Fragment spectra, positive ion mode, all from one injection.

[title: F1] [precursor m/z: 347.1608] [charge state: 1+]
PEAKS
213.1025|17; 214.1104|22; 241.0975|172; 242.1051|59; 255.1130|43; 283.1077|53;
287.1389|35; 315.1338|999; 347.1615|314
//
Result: Tentatively COc1cc(-c2nc3c(n2O)C(=O)CC(C)(C)C3)cc(OC)c1OC or a related isomer (C18H22N2O5, [M+H]+). RT 3.7 min.
Annotated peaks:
  m/z 347.1615 C18H23N2O5+ precursor
  m/z 315.1338 C17H19N2O4+ (CH4O lost)
  m/z 283.1077 C16H15N2O3+ (C2H8O2 lost)
  m/z 255.1130 C15H15N2O2+ (C3H8O3 lost)
  m/z 241.0975 C14H13N2O2+

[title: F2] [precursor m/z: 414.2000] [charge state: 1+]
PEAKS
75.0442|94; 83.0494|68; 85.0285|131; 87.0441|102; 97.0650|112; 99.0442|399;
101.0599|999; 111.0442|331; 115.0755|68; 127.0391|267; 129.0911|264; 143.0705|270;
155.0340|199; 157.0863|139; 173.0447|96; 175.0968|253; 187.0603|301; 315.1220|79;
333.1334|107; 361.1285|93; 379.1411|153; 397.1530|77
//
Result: Small ions: 173.0447 C7H9O5+, 157.0863 C8H13O3+, 155.0340 C7H7O4+, 143.0705 C7H11O3+, 129.0911 C7H13O2+, 127.0391 C6H7O3+, 115.0755 C6H11O2+, 111.0442 C6H7O2+, 101.0599 C5H9O2+, 99.0442 C5H7O2+, 97.0650 C6H9O+, 87.0441 C4H7O2+, 85.0285 C4H5O2+, 83.0494 C5H7O+, 75.0442 C3H7O2+. RT 3.9 min.

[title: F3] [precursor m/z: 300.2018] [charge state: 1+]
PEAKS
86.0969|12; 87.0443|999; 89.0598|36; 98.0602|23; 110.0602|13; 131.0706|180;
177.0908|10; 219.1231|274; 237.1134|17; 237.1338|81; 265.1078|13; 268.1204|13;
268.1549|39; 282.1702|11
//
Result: Tentatively Hexaethylene glycol, OCCOCCOCCOCCOCCOCCO (C12H26O7, [M+NH4]+). RT 3.7 min.
Annotated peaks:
  m/z 237.1338 C10H21O6+ (C2H9NO lost)
  m/z 219.1231 C10H19O5+ (C2H11NO2 lost)
  m/z 131.0706 C6H11O3+
  m/z 87.0443 C4H7O2+
Possible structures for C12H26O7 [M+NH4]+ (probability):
  Hexaethylene glycol, OCCOCCOCCOCCOCCOCCO 0.61
  none of these 0.39

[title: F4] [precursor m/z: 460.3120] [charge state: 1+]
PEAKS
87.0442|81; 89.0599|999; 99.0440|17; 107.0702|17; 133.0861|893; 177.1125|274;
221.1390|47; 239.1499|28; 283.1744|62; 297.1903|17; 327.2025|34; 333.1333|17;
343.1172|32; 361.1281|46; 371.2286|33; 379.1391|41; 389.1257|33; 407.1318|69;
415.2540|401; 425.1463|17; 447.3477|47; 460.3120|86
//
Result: Tentatively PEG-10EO, CCOCCOCCOCCOCCOCCOCCOCCOCCOCCO (C20H42O10, [M+NH4]+). RT 3.8 min.
Annotated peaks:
  m/z 460.3120 C20H46NO10+ precursor
  m/z 415.2540 C18H39O10+ (C2H7N lost)
  m/z 221.1390 C10H21O5+
  m/z 177.1125 C8H17O4+
  m/z 89.0599 C4H9O2+
  m/z 87.0442 C4H7O2+
Possible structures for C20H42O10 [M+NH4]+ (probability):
  PEG-10EO, CCOCCOCCOCCOCCOCCOCCOCCOCCOCCO 0.53
  none of these 0.47

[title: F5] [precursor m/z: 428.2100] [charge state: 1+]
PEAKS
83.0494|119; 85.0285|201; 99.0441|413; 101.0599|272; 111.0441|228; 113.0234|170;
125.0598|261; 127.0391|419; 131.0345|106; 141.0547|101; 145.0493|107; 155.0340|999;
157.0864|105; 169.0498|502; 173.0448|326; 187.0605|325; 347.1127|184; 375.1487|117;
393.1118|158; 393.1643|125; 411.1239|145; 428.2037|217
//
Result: Ranked ion formulas (unconfirmed): C21H34NO6S+, score 0.12. Small ions: 173.0448 C7H9O5+, 169.0498 C8H9O4+, 157.0864 C8H13O3+, 155.0340 C7H7O4+, 141.0547 C7H9O3+, 127.0391 C6H7O3+, 125.0598 C7H9O2+, 113.0234 C5H5O3+, 111.0441 C6H7O2+, 101.0599 C5H9O2+, 99.0441 C5H7O2+, 85.0285 C4H5O2+, 83.0494 C5H7O+. RT 3.9 min.

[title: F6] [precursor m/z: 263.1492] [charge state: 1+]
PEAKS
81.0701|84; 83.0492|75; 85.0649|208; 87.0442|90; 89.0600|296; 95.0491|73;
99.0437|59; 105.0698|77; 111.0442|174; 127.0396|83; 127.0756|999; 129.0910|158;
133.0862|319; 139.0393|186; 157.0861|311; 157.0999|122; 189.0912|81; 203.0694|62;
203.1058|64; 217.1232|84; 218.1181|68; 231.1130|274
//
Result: Ranked ion formulas (unconfirmed): C12H23O6+, score 0.73. Top candidate: [M+H]+ of C12H22O6. Under C12H23O6+: fragments: 157.0861 C8H13O3+, 139.0393 C7H7O3+, 129.0910 C7H13O2+, 127.0756 C7H11O2+, 127.0396 C6H7O3+, 111.0442 C6H7O2+, 105.0698 C8H9+, 99.0437 C5H7O2+, 95.0491 C6H7O+, 89.0600 C4H9O2+, 87.0442 C4H7O2+, 85.0649 C5H9O+, 83.0492 C5H7O+, 81.0701 C6H9+. RT 3.7 min.

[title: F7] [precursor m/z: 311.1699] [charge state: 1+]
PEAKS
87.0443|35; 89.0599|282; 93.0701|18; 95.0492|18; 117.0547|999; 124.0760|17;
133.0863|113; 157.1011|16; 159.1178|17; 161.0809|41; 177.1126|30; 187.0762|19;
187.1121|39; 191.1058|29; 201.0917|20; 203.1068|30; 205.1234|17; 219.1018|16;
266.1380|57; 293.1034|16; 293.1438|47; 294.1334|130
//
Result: Tentatively COC(=O)COCCOCCOCCOCCOCCO or a related isomer (C13H26O8, [M+H]+). RT 3.8 min.
Annotated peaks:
  m/z 161.0809 C7H13O4+
  m/z 117.0547 C5H9O3+
  m/z 89.0599 C4H9O2+
Possible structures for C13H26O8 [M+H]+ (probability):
  COC(=O)COCCOCCOCCOCCOCCO 0.21
  none of these 0.79

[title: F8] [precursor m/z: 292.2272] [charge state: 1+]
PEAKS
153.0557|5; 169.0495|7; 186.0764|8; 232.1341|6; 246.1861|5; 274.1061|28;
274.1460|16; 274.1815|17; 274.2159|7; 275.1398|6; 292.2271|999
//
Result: Tentative composition C18H30NO2+. A better scan would help confirm this. RT 3.8 min.

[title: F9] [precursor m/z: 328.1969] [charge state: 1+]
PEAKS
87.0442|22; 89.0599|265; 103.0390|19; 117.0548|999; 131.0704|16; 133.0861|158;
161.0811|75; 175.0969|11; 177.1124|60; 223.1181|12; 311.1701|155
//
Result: Likely COC(=O)COCCOCCOCCOCCOCCO (C13H26O8, [M+NH4]+). RT 3.8 min.
Annotated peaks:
  m/z 311.1701 C13H27O8+ (NH3 lost)
  m/z 177.1124 C8H17O4+ from *CCOCCOCCOCCO
  m/z 161.0811 C7H13O4+
  m/z 117.0548 C5H9O3+
  m/z 89.0599 C4H9O2+ from *CCOCCO
Possible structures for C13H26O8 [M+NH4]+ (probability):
  COC(=O)COCCOCCOCCOCCOCCO 0.73
  none of these 0.27

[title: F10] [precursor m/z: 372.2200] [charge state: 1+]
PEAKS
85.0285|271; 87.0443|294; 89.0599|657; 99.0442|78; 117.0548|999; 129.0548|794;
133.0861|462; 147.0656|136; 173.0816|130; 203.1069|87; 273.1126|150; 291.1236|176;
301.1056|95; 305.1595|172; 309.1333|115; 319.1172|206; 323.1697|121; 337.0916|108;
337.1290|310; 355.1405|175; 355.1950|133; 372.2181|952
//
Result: Tentative composition C22H30NO4+. RT 3.8 min.
Annotated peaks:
  m/z 372.2181 C22H30NO4+ precursor
  m/z 273.1126 C16H17O4+ (C6H13N lost)
  m/z 203.1069 C13H15O2+
  m/z 173.0816 C8H13O4+
  m/z 147.0656 C6H11O4+
  m/z 129.0548 C6H9O3+
  m/z 117.0548 C5H9O3+
  m/z 99.0442 C5H7O2+
  m/z 87.0443 C4H7O2+
  m/z 85.0285 C4H5O2+

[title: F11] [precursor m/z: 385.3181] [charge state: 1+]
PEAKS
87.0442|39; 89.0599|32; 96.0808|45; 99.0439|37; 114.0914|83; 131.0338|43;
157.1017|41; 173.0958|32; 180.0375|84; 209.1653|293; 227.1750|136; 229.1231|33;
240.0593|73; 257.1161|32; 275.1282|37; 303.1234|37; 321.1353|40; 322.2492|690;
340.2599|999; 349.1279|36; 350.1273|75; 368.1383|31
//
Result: Ranked ion formulas (unconfirmed): C20H41N4O3+, score 0.34. Losses from the precursor: C2H7N to 340.2599. Small ions: 114.0914 C6H12NO+. RT 3.7 min.

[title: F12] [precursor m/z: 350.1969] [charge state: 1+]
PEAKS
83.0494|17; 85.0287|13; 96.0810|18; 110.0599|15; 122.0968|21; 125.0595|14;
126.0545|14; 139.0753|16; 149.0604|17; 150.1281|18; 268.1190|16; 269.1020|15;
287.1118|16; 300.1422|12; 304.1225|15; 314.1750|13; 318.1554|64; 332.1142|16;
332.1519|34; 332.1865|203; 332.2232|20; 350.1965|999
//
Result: Tentative composition C19H28NO5+. RT 3.7 min.
Annotated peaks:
  m/z 350.1965 C19H28NO5+ precursor
  m/z 332.1865 C19H26NO4+ (H2O lost)
  m/z 314.1750 C19H24NO3+ (2 H2O lost)
  m/z 268.1190 C13H18NO5+ (C6H10 lost)
  m/z 150.1281 C10H16N+
  m/z 149.0604 C9H9O2+
  m/z 139.0753 C8H11O2+
  m/z 126.0545 C6H8NO2+
  m/z 125.0595 C7H9O2+
  m/z 122.0968 C8H12N+
  m/z 110.0599 C6H8NO+
  m/z 96.0810 C6H10N+
  m/z 85.0287 C4H5O2+
  m/z 83.0494 C5H7O+

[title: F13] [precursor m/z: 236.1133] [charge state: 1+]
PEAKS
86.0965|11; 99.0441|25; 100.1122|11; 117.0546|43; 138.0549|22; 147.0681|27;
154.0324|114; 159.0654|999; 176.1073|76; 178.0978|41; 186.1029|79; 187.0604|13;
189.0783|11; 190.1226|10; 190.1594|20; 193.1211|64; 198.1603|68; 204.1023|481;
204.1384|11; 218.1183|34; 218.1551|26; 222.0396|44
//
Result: Tentatively triacetin, CC(=O)OCC(COC(C)=O)OC(C)=O or a related isomer (C9H14O6, [M+NH4]+). A better scan would help confirm this. RT 3.9 min.
Annotated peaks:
  m/z 159.0654 C7H11O4+ (C2H7NO2 lost)
  m/z 117.0546 C5H9O3+
Possible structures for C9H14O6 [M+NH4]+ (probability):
  triacetin, CC(=O)OCC(COC(C)=O)OC(C)=O 0.36
  dimethyl 3-acetyloxypentanedioate, COC(=O)CC(CC(=O)OC)OC(C)=O 0.03
  none of these 0.61

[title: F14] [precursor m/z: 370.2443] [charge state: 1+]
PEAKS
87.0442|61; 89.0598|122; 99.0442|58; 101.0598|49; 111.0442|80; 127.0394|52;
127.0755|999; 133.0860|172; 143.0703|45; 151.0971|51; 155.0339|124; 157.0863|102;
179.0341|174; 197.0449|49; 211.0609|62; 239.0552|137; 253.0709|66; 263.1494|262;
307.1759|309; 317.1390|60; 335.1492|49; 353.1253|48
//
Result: Likely formula C16H32O8 ([M+NH4]+, ion C16H36NO8+). RT 3.9 min.
Annotated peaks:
  m/z 307.1759 C14H27O7+ (C2H9NO lost)
  m/z 157.0863 C8H13O3+
  m/z 155.0339 C7H7O4+
  m/z 151.0971 C6H15O4+
  m/z 143.0703 C7H11O3+
  m/z 127.0755 C7H11O2+
  m/z 127.0394 C6H7O3+
  m/z 111.0442 C6H7O2+
  m/z 101.0598 C5H9O2+
  m/z 99.0442 C5H7O2+
  m/z 89.0598 C4H9O2+
  m/z 87.0442 C4H7O2+

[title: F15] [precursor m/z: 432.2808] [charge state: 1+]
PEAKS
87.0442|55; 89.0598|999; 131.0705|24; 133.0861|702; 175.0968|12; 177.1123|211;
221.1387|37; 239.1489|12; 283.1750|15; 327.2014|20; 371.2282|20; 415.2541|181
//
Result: Likely Nonaethylene glycol, OCCOCCOCCOCCOCCOCCOCCOCCOCCO (C18H38O10, [M+NH4]+). Class: Organooxygen compounds. RT 3.8 min.
Annotated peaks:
  m/z 415.2541 C18H39O10+ (NH3 lost)
  m/z 177.1123 C8H17O4+ from *CCOCCOCCOCCO
  m/z 89.0598 C4H9O2+ from *CCOCCO
  m/z 87.0442 C4H7O2+
Possible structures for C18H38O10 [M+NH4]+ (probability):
  Nonaethylene glycol, OCCOCCOCCOCCOCCOCCOCCOCCOCCO 0.88
  none of these 0.12

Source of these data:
Source given for the study: environmental samples
Instrument: Q Exactive
Setting: coral reef, Moorea
Material: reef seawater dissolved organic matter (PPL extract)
Extract: solid-phase extraction (PPL)
Data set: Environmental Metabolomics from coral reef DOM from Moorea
